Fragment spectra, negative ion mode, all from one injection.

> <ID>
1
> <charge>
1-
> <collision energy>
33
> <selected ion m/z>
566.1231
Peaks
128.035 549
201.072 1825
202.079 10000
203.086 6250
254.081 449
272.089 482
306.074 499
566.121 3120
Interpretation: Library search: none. No formula scored well. Fragments with one fitting formula: 128.035 C5H6NO3-. Eluted at 9.6 min.

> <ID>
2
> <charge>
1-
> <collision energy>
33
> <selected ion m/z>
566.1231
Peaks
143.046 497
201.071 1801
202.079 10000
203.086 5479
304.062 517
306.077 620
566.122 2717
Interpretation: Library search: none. Candidate ion formulas, none certain: C27H24N3O9S- 0.12. Eluted at 9.4 min.

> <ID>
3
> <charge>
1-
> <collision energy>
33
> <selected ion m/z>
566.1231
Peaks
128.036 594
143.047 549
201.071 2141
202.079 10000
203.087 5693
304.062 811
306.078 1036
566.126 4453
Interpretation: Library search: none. Candidate ion formulas, none certain: C18H24N5O16- 0.14. Fragments with one fitting formula: 143.047 C5H7N2O3-. Eluted at 9.1 min.

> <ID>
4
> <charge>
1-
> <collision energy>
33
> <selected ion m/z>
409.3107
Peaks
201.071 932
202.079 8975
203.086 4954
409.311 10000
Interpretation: Best ion formula, uncertain: C28H41O2-. Eluted at 9.0 min.

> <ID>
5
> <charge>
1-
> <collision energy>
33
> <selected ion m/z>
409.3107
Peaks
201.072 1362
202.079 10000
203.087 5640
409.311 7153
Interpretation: Best ion formula, uncertain: C28H41O2-. Eluted at 9.3 min.

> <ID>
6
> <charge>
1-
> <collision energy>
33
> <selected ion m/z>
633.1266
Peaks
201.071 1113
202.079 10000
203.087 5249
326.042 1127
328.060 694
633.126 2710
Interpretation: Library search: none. No formula scored well. Eluted at 9.2 min.

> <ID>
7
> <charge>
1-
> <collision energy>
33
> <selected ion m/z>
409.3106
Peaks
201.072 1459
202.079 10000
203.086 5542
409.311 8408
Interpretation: Best ion formula, uncertain: C28H41O2-. Eluted at 9.1 min.

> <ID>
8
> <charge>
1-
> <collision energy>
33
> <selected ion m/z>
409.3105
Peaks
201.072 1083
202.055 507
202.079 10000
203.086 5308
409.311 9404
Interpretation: Best ion formula, uncertain: C28H41O2-. Eluted at 8.9 min.

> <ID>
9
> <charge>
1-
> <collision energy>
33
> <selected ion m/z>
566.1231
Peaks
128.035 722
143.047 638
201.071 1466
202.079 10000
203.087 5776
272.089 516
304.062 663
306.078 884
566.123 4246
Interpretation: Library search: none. Candidate ion formulas, none certain: C18H24N5O16- 0.23. Fragments with one fitting formula: 143.047 C5H7N2O3-, 128.035 C5H6NO3-. Eluted at 9.2 min.

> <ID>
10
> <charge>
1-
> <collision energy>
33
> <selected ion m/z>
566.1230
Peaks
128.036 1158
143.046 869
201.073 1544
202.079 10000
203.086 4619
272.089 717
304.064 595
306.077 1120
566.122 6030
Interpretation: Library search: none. Candidate ion formulas, none certain: C18H24N5O16- 0.19. Fragments with one fitting formula: 143.046 C5H7N2O3-. Eluted at 9.0 min.

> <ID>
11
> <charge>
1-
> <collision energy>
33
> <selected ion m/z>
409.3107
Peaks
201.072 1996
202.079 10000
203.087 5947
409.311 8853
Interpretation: Best ion formula, uncertain: C28H41O2-. Eluted at 11.5 min.

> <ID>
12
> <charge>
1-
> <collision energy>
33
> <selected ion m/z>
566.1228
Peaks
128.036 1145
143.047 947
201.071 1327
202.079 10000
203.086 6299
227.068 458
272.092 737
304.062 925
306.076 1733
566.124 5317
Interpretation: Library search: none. No formula scored well. Fragments with one fitting formula: 128.036 C5H6NO3-. Eluted at 8.9 min.

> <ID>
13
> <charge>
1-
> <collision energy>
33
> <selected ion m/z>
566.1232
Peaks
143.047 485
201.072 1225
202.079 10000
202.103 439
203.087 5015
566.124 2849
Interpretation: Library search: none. No formula scored well. Eluted at 9.4 min.

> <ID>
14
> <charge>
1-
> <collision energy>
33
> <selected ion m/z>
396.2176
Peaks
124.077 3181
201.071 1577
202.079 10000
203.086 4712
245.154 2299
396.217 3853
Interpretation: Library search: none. Candidate ion formulas, none certain: C24H30NO4- 0.89. The first would be C24H31NO4 as [M-H]-. If C24H30NO4-: main product ions: 245.154 C16H21O2-, 124.077 C7H10NO-. Eluted at 11.6 min.

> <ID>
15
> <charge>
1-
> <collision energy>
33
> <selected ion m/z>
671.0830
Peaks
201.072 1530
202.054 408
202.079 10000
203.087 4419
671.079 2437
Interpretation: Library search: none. Candidate ion formulas, none certain: C21H29N4O15P2S- 0.20. Eluted at 8.9 min.

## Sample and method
Acquired on: Thermo Orbitrap Exploris 120
Run type: pooled QC
Run details: material: Colon; chromatography: HILIC; ACQUITY UPLC BEH Amide (150 x 2.1 mm, 1.7 μm)
Title: The colon tissues from TIGARf/f mice,DSS-induced TIGARf/f mice,TIGARf/fVil1-Cre mice and DSS-induced TIGARf/fVil1-Cre mice
